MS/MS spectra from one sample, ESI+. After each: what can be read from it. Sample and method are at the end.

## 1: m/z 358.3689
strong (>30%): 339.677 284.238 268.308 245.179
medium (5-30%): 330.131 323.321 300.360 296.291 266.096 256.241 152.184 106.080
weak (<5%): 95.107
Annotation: Tentative composition C22H48NO2+. Some main peaks are unassigned, so the spectrum may be mixed. RT = 12.8 min

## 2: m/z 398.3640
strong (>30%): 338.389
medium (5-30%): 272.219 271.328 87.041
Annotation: The ion is C24H48NO3+. A better scan would help confirm this. Some main peaks are unassigned, so the spectrum may be mixed. RT = 12.8 min

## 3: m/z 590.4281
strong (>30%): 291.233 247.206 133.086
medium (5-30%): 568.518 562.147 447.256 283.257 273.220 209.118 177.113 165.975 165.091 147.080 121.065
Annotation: Tentatively CCCCCCCCCc1ccc(OCCOCCOCCOCCOCCOCCOCCOCCO)cc1 or a related isomer (C31H56O9, [M+NH4]+). (p = 0.52). RT = 12.8 min.
Candidates for C31H56O9 [M+NH4]+, with the chance of each: CCCCCCCCCc1ccc(OCCOCCOCCOCCOCCOCCOCCOCCO)cc1: 33%; CCC(C)CCC(CC)c1ccc(OCCOCCOCCOCCOCCOCCOCCOCCO)cc1: 4%; CCCCCCC(C)(C)c1ccc(OCCOCCOCCOCCOCCOCCOCCOCCO)cc1: 4%; CCCCC(CCCC)c1ccc(OCCOCCOCCOCCOCCOCCOCCOCCO)cc1: 3%; not listed: 56%
Peak formulas, by exact mass: m/z 291.233 C19H31O2+; m/z 247.206 C17H27O+; m/z 209.118 C12H17O3+; m/z 165.091 C10H13O2+; m/z 147.080 C10H11O+; m/z 121.065 C8H9O+

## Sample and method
Organism or sample type: Homo sapiens
Mass spectrometer: LTQ Orbitrap Velos
This injection: strain: HEK293T; time: 48 h; material: cells
Dataset: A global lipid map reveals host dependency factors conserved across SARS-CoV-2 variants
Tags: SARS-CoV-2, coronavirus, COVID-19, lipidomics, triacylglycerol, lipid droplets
